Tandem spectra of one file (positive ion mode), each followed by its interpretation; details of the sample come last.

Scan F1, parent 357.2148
84.0442 = 21 C4H6NO+ | 84.0802 = 16 C5H10N+ | 86.0974 = 27 C5H12N+ | 102.0553 = 15 C4H8NO2+ | 115.0873 = 42 C5H11N2O+ | 129.1019 = 73 C6H13N2O+ | 130.0501 = 36 C5H8NO3+ | 148.0602 = 29 C5H10NO4+ | 181.1347 = 17 C10H17N2O+ | 197.1289 = 20 C10H17N2O2+ | 198.1237 = 35 C9H16N3O2+ | 210.1601 = 16 C11H20N3O+ | 226.1183 = 100 C10H16N3O3+ | 227.1232 = 15 | 228.1727 = 17 C11H22N3O2+ | 294.1792 = 12 C15H24N3O3+ loss of CH5NO2 | 339.2014 = 15 C16H27N4O4+ loss of H2O | 342.2473 = 14
Interpretation: Likely formula C16H28N4O5 ([M+H]+, ion C16H29N4O5+). Estimated probability 0.90. RT 161 s.
Structure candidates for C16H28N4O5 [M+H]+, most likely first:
- 16% Pro-Gln-Ile, CCC(C)C(NC(=O)C(CCC(N)=O)NC(=O)C1CCCN1)C(=O)O
- 84% none of these

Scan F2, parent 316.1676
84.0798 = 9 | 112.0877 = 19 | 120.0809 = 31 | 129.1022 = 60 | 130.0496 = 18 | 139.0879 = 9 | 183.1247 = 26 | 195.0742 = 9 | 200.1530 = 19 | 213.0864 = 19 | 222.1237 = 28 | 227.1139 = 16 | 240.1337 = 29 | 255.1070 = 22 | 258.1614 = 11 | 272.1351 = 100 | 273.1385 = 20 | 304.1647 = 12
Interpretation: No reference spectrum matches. Formula: undetermined. Small ions: 84.0798 C5H10N+. RT 167 s.

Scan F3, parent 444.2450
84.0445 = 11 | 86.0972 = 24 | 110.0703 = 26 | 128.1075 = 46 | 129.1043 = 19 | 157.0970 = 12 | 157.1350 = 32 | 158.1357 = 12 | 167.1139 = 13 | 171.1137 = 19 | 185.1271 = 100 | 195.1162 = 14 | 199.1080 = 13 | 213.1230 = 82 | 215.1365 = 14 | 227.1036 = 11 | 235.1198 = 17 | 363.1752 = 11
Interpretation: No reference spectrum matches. Formula: undetermined. Small ions: 86.0972 C5H12N+. Possible markers: 86.0972 (leucine or isoleucine immonium). RT 160 s.

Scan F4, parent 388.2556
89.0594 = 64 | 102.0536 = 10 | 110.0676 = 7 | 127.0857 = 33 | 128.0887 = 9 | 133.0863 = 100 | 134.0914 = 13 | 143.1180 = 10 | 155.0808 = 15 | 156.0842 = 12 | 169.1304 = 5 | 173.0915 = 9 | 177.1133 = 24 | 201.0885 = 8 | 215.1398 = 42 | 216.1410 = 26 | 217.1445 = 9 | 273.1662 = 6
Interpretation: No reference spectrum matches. Formula: undetermined. Small ions: 102.0536 C4H8NO2+, 89.0594 C4H9O2+. Possible markers: 89.0594 (polyethylene glycol unit). RT 168 s.

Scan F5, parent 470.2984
84.0465 = 10 | 84.0839 = 13 | 86.0957 = 9 C5H12N+ | 110.0704 = 8 C5H8N3+ | 129.0656 = 10 C5H9N2O2+ | 129.1013 = 8 C6H13N2O+ | 130.0480 = 17 | 147.0768 = 39 C5H11N2O3+ | 155.0807 = 10 C7H11N2O2+ | 169.1313 = 18 | 183.1493 = 100 C10H19N2O+ | 184.1530 = 15 | 197.1394 = 9 C9H17N4O+ | 211.1450 = 61 C11H19N2O2+ | 213.1234 = 11 C10H17N2O3+ | 260.1535 = 11 | 302.1775 = 15 | 357.2129 = 11
Interpretation: Likely formula C22H39N5O6 ([M+H]+, ion C22H40N5O6+). Class: Polypeptides. A better scan would help confirm this. Estimated probability 0.91. RT 156 s.

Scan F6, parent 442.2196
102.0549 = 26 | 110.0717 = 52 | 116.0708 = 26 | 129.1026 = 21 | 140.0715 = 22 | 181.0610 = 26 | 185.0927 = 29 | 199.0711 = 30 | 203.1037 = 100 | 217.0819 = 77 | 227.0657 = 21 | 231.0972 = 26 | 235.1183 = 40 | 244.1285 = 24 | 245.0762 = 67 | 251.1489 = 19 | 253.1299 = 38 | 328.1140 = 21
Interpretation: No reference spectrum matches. Formula: undetermined. Small ions: 116.0708 C5H10NO2+, 102.0549 C4H8NO2+. RT 168 s.

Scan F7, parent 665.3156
136.0761 = 31 C8H10NO+ | 175.0882 = 7 C10H11N2O+ | 183.1175 = 7 C14H15+ | 203.1019 = 100 | 204.1067 = 15 | 204.1383 = 7 C13H18NO+ | 229.1194 = 34 | 277.1538 = 8 C15H21N2O3+ | 300.1538 = 21 | 305.1153 = 9 | 314.1694 = 7 | 350.1360 = 28 | 366.1641 = 21 | 418.2046 = 8 | 435.2212 = 31 | 436.2263 = 6 | 463.2176 = 9 | 665.3209 = 11 C30H45N6O11+ (precursor)
Interpretation: Likely formula C30H44N6O11 ([M+H]+, ion C30H45N6O11+). Estimated probability 0.76. RT 159 s.

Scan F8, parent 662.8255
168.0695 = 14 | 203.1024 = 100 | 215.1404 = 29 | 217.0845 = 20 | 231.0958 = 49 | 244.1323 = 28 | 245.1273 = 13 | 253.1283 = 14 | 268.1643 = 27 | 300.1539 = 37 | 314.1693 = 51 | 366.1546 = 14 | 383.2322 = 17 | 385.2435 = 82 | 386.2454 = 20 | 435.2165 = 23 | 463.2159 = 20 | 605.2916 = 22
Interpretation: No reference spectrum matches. Formula: undetermined. RT 166 s.

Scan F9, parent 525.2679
115.0858 = 4 C5H11N2O+ | 130.0508 = 8 C5H8NO3+ | 147.0762 = 30 C5H11N2O3+ | 148.0609 = 3 | 226.1182 = 4 | 227.1026 = 12 | 244.1291 = 100 C10H18N3O4+ | 245.1318 = 10 | 394.1653 = 5 | 523.1936 = 3
Interpretation: Likely formula C23H36N6O8 ([M+H]+, ion C23H37N6O8+). Class: Polypeptides. Estimated probability 0.88. RT 165 s.
Structure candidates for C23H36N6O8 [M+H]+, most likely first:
- 6% CC(C)CC(NC(=O)CNC(=O)C1CCC(=O)N1)C(=O)N1CCCC1C(=O)NC(CCC(N)=O)C(=O)O (in silico)
- 4% CCC(C)C(NC(=O)CNC(=O)C1CCC(=O)N1)C(=O)N1CCCC1C(=O)NC(CCC(N)=O)C(=O)O (in silico)
- 90% none of these

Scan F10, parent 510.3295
102.0545 = 4 | 110.0717 = 6 C5H8N3+ | 116.0705 = 10 C5H10NO2+ | 169.1340 = 5 C9H17N2O+ | 171.1481 = 25 C9H19N2O+ | 183.1497 = 4 | 197.1268 = 5 | 199.1453 = 22 C10H19N2O2+ | 213.1228 = 100 C10H17N2O3+ | 214.1240 = 17 | 223.1577 = 3 | 227.1040 = 5 | 237.1216 = 4 | 296.1966 = 3
Interpretation: Likely CC(C)C(N)C(=O)NC(C(=O)NC(C(=O)N1CCCC1C(=O)N1CCCC1C(=O)O)C(C)C)C(C)C or a close isomer (C25H43N5O6, [M+H]+). Class: Polypeptides. Estimated probability 0.74. RT 165 s.
Structure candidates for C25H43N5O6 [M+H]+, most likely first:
- 74% CC(C)C(N)C(=O)NC(C(=O)NC(C(=O)N1CCCC1C(=O)N1CCCC1C(=O)O)C(C)C)C(C)C
- 26% none of these

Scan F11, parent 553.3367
147.0767 = 15 C5H11N2O3+ | 183.1491 = 14 C10H19N2O+ | 211.1436 = 26 C11H19N2O2+ | 212.1479 = 3 | 227.1024 = 6 | 244.1288 = 100 C10H18N3O4+ | 245.1312 = 12 | 310.2114 = 4 | 343.1954 = 3 | 553.3340 = 7 C26H45N6O7+ (precursor)
Interpretation: [M+H]+ of C26H44N6O7; a weak lead is CC(C)CC(N)C(=O)N1CCCC1C(=O)NC(C(=O)N1CCCC1C(=O)NC(CCC(N)=O)C(=O)O)C(C)C or something close to it. Estimated probability 0.54. RT 169 s.
Structure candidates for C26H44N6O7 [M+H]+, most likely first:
- 54% CC(C)CC(N)C(=O)N1CCCC1C(=O)NC(C(=O)N1CCCC1C(=O)NC(CCC(N)=O)C(=O)O)C(C)C
- 7% CCC(C)C(N)C(=O)N1CCCC1C(=O)NC(C(=O)N1CCCC1C(=O)NC(CCC(N)=O)C(=O)O)C(C)C (in silico)
- 39% none of these

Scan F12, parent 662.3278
136.0748 = 9 C8H10NO+ | 203.0864 = 13 | 217.0810 = 10 | 217.1161 = 11 | 226.1233 = 10 | 229.1114 = 9 C5H17N4O6+ | 244.1289 = 98 | 245.1344 = 14 | 249.0966 = 29 | 250.0999 = 9 | 276.1292 = 10 | 306.1206 = 100 | 307.1214 = 11 | 332.1543 = 8 | 391.2118 = 57 | 392.2030 = 18 | 419.2052 = 38 | 662.3193 = 31 C29H44N9O9+ (precursor)
Interpretation: Likely formula C29H43N9O9 ([M+H]+, ion C29H44N9O9+). Class: Polypeptides. A better scan would help confirm this. Estimated probability 0.91. RT 155 s.
Structure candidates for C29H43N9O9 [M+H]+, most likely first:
- 11% CC(C)CC(NC(=O)CNC(=O)C(Cc1cnc[nH]1)NC(=O)C1CCC(=O)N1)C(=O)N1CCCC1C(=O)NC(CCC(N)=O)C(=O)O (in silico)
- 8% CCC(C)C(NC(=O)CNC(=O)C(Cc1cnc[nH]1)NC(=O)C1CCC(=O)N1)C(=O)N1CCCC1C(=O)NC(CCC(N)=O)C(=O)O (in silico)
- 81% none of these

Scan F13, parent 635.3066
101.0713 = 14 C4H9N2O+ | 118.0849 = 15 | 136.0743 = 57 | 181.0990 = 34 | 209.0981 = 17 | 213.0941 = 11 | 215.1391 = 100 C10H19N2O3+ | 216.1391 = 14 C14H18NO+ | 217.1190 = 21 | 230.1117 = 14 | 275.1018 = 31 | 276.1070 = 12 | 292.1276 = 56 | 293.1301 = 14 | 314.1714 = 16 | 318.1590 = 11 | 326.1688 = 13 | 421.1639 = 15
Interpretation: Likely formula C29H42N6O10 ([M+H]+, ion C29H43N6O10+). Class: Carboxylic acids and derivatives. A better scan would help confirm this. Estimated probability 0.84. RT 160 s.
Structure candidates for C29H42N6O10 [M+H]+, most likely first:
- 17% CC(C)C(NC(=O)C1CCCN1C(=O)C(CCC(=O)O)NC(=O)C(CCC(N)=O)NC(=O)C(N)Cc1ccc(O)cc1)C(=O)O (in silico)
- 83% none of these

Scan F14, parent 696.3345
217.1169 = 6 | 219.1409 = 3 | 227.1037 = 4 | 230.1135 = 15 | 244.1277 = 10 | 259.0874 = 3 | 285.1998 = 3 C10H26N6NaO2+ | 314.1697 = 11 | 326.1680 = 3 | 443.2369 = 3 | 457.1575 = 3 | 526.3583 = 3 | 568.2720 = 13 | 569.2659 = 4 | 651.3096 = 4 C31H44N6NaO8+ loss of CH3NO | 679.2994 = 3 C32H44N6NaO9+ loss of NH3 | 694.3948 = 3 | 696.3349 = 100 C32H47N7NaO9+ (precursor)
Interpretation: Likely formula C32H47N7O9 ([M+Na]+, ion C32H47N7NaO9+). This ion alone may not settle the call. Estimated probability 0.88. RT 166 s.

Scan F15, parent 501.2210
84.0445 = 20 C4H6NO+ | 86.0963 = 11 C5H12N+ | 102.0556 = 47 C4H8NO2+ | 110.0727 = 11 | 130.0503 = 43 C5H8NO3+ | 147.0767 = 8 C5H11N2O3+ | 148.0625 = 28 | 149.0639 = 9 | 195.0779 = 12 C9H11N2O3+ | 197.1279 = 100 C10H17N2O2+ | 198.1352 = 15 | 213.0871 = 12 C9H13N2O4+ | 217.0811 = 10 C8H13N2O5+ | 225.1202 = 15 C6H17N4O5+ | 230.1212 = 7 | 241.0819 = 55 C10H13N2O5+ | 244.1271 = 13 C10H18N3O4+ | 259.0923 = 64 C10H15N2O6+
Interpretation: Likely formula C21H32N4O10 ([M+H]+, ion C21H33N4O10+). Class: Polypeptides. Estimated probability 0.87. RT 164 s.
Structure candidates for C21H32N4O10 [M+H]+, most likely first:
- 6% CCC(C)C(NC(=O)C1CCC(=O)N1)C(=O)NC(CCC(=O)O)C(=O)NC(CCC(=O)O)C(=O)O (in silico)
- 6% CC(C)CC(NC(=O)C1CCC(=O)N1)C(=O)NC(CCC(=O)O)C(=O)NC(CCC(=O)O)C(=O)O (in silico)
- 88% none of these

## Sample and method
Acquired on: maXis
This injection: treatment: Chenodeoxycholic acid; setting: bioreactor; time: 12 h
Dataset: Bile Acid Bioreactor Samples
